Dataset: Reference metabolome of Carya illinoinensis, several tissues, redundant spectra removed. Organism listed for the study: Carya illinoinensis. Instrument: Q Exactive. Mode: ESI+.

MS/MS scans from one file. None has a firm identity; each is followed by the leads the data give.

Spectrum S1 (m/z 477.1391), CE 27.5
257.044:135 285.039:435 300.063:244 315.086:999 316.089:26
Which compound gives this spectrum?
Likely cirsimarin, COc1cc2oc(-c3ccc(OC4OC(CO)C(O)C(O)C4O)cc3)cc(=O)c2c(O)c1OC or a close isomer (C23H24O11, [M+H]+). Likely class: Flavonoids. (p = 0.76).
Peak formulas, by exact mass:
  315.086 C17H15O6+ (C6H10O5 lost)
  300.063 C16H12O6+•
  285.039 C15H9O6+ (C8H16O5 lost)
  257.044 C14H9O5+

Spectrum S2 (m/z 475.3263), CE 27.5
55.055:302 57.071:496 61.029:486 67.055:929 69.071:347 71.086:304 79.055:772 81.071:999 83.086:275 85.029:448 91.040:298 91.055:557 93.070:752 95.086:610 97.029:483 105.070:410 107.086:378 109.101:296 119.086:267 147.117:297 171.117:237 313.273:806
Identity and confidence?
A weak lead: MGMG 16:0, C25H48O9, [M+H-H2O]+. (p = 0.50).
Peak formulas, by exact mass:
  313.273 C19H37O3+ (C6H10O5 lost)
  171.117 C13H15+
  147.117 C11H15+
  119.086 C9H11+
  109.101 C8H13+
  107.086 C8H11+
  105.070 C8H9+
  97.029 C5H5O2+
  95.086 C7H11+
  93.070 C7H9+
  91.055 C7H7+
  91.040 C3H7O3+
  85.029 C4H5O2+
  83.086 C6H11+
  81.071 C6H9+
  79.055 C6H7+
  71.086 C5H11+
  69.071 C5H9+
  67.055 C5H7+
  61.029 C2H5O2+
  57.071 C4H9+
  55.055 C4H7+

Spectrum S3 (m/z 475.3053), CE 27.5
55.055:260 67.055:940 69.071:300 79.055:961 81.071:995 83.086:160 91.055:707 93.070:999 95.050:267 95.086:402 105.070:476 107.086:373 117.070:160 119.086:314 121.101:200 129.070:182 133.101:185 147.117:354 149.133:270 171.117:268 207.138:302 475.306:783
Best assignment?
Best ion formula, uncertain: C28H43O6+. (p = 0.59).
Peak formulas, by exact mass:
  475.306 precursor
  207.138 C13H19O2+
  171.117 C13H15+
  149.133 C11H17+
  147.117 C11H15+
  133.101 C10H13+
  129.070 C10H9+
  121.101 C9H13+
  119.086 C9H11+
  117.070 C9H9+
  107.086 C8H11+
  105.070 C8H9+
  95.086 C7H11+
  95.050 C6H7O+
  93.070 C7H9+
  91.055 C7H7+
  83.086 C6H11+
  81.071 C6H9+
  79.055 C6H7+
  69.071 C5H9+
  67.055 C5H7+
  55.055 C4H7+

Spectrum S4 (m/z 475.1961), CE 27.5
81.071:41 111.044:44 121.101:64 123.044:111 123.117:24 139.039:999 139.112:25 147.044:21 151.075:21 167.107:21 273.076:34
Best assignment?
Best ion formula, uncertain: C25H31O9+. (p = 0.55).
Peak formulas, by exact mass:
  139.039 C7H7O3+
  123.044 C7H7O2+
  121.101 C9H13+
  111.044 C6H7O2+
  81.071 C6H9+

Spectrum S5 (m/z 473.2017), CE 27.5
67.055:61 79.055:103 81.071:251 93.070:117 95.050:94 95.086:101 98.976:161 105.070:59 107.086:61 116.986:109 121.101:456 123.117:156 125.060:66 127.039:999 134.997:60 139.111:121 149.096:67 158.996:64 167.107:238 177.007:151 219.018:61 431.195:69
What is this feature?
Best ion formula, uncertain: C22H33O11+. (p = 0.59).
Peak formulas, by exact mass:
  167.107 C10H15O2+
  149.096 C10H13O+
  139.111 C9H15O+
  127.039 C6H7O3+
  125.060 C7H9O2+
  123.117 C9H15+
  121.101 C9H13+
  107.086 C8H11+
  105.070 C8H9+
  95.086 C7H11+
  95.050 C6H7O+
  93.070 C7H9+
  81.071 C6H9+
  79.055 C6H7+
  67.055 C5H7+

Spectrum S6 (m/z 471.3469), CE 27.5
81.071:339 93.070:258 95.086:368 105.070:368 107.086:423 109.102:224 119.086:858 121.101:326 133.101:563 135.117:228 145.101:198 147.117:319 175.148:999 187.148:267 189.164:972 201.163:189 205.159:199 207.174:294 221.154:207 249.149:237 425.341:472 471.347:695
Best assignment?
Likely enoxolone, CC1(C(=O)O)CCC2(C)CCC3(C)C(=CC(=O)C4C5(C)CCC(O)C(C)(C)C5CCC43C)C2C1 (C30H46O4, [M+H]+). (p = 0.82).
Possible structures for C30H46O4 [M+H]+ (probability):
  enoxolone, CC1(C(=O)O)CCC2(C)CCC3(C)C(=CC(=O)C4C5(C)CCC(O)C(C)(C)C5CCC43C)C2C1 (0.82)
  not listed (0.18)
Peak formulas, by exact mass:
  471.347 precursor
  425.341 C29H45O2+ (CH2O2 lost)
  249.149 C15H21O3+
  221.154 C14H21O2+
  207.174 C14H23O+
  205.159 C14H21O+
  201.163 C15H21+
  189.164 C14H21+
  187.148 C14H19+
  175.148 C13H19+
  147.117 C11H15+
  145.101 C11H13+
  135.117 C10H15+
  133.101 C10H13+
  121.101 C9H13+
  119.086 C9H11+
  109.102 C8H13+
  107.086 C8H11+
  105.070 C8H9+
  95.086 C7H11+
  93.070 C7H9+
  81.071 C6H9+

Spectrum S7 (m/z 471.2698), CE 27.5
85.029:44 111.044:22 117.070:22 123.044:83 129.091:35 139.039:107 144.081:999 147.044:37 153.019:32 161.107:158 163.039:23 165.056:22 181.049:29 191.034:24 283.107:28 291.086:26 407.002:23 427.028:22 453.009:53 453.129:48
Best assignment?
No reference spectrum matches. Tentative formulas, best first: C23H39N2O8+ (score 0.35, explains 67%). Small ions: 161.107 C10H13N2+, 144.081 C10H10N+, 139.039 C7H7O3+, 123.044 C7H7O2+.

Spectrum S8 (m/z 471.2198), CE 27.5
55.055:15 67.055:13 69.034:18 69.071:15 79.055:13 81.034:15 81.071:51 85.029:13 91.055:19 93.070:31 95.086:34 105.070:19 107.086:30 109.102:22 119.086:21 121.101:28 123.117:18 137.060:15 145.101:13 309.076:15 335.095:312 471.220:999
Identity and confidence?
Best ion formula, uncertain: C21H36NaO10+. (p = 0.80).
Peak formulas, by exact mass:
  471.220 precursor
  335.095 C11H20NaO10+ (C10H16 lost)
  145.101 C11H13+
  137.060 C8H9O2+
  123.117 C9H15+
  121.101 C9H13+
  119.086 C9H11+
  109.102 C8H13+
  107.086 C8H11+
  105.070 C8H9+
  95.086 C7H11+
  93.070 C7H9+
  91.055 C7H7+
  85.029 C4H5O2+
  81.071 C6H9+
  81.034 C5H5O+
  79.055 C6H7+
  69.071 C5H9+
  69.034 C4H5O+
  67.055 C5H7+
  55.055 C4H7+
